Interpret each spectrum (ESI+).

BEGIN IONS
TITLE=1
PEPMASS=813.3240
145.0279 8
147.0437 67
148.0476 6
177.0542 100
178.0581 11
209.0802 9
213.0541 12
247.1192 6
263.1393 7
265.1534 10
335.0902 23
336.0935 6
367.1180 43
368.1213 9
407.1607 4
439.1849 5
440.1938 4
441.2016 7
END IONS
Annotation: Tentative composition C44H49N2O13+. Another ion of the same compound would help confirm this. (p = 0.53). Retention 317 s.
Fragment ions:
  441.2016: C24H29N2O6+
  439.1849: C24H27N2O6+
  407.1607: C23H23N2O5+
  335.0902: C20H15O5+
  265.1534: C14H21N2O3+
  263.1393: C14H19N2O3+
  213.0541: C13H9O3+
  209.0802: C11H13O4+
  147.0437: C9H7O2+
  145.0279: C9H5O2+

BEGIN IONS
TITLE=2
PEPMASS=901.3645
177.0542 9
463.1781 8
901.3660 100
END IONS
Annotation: Likely formula C48H54N4O12 ([M+Na]+, ion C48H54N4NaO12+). Another ion of the same compound would help confirm this. (p = 0.76). Retention 316 s.

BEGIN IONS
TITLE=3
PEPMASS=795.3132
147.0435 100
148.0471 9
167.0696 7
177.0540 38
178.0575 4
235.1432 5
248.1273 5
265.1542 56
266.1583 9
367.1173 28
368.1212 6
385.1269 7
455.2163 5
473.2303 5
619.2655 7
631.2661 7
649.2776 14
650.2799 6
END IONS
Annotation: Tentative composition C44H47N2O12+. (p = 0.70). Retention 318 s.
Fragment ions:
  649.2776: C40H41O8+
  473.2303: C30H33O5+
  455.2163: C25H31N2O6+
  385.1269: C21H21O7+
  367.1173: C21H19O6+
  265.1542: C14H21N2O3+
  248.1273: C14H18NO3+
  235.1432: C13H19N2O2+
  167.0696: C9H11O3+
  147.0435: C9H7O2+

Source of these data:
Source given for the study: food metagenome
Mass spectrometer: maXis
Extract: ethanol-water (19:1)
Method: C18 reverse phase UHPLC, maXis Impact HD, ESI positive, LC-MS/MS
Material: corn
Food source: plant
Project: GFOP - Food - Italy - Italy plate1
Tags: food, Italy
Accession: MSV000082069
